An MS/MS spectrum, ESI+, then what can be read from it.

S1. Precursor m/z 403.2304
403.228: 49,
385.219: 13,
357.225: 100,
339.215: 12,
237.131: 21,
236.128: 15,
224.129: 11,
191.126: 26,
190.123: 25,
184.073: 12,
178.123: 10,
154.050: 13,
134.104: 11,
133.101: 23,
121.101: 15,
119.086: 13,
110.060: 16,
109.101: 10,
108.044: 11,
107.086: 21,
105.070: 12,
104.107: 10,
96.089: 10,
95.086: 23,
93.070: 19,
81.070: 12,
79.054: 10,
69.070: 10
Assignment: Mass differences fit H2O to 385.219, CH2O2 to 357.225, CH2O2 + H2O to 339.215. By mass alone: 154.050 C7H8NO3+, 119.086 C9H11+, 110.060 C6H8NO+, 109.101 C8H13+, 108.044 C6H6NO+, 107.086 C8H11+, 105.070 C8H9+, 104.107 C5H14NO+, 95.086 C7H11+, 93.070 C7H9+, 81.070 C6H9+, 79.054 C6H7+, 69.070 C5H9+. Retention time: 241 s.

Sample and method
Source given for the study: environmental samples
Acquired on: Q Exactive
Sample: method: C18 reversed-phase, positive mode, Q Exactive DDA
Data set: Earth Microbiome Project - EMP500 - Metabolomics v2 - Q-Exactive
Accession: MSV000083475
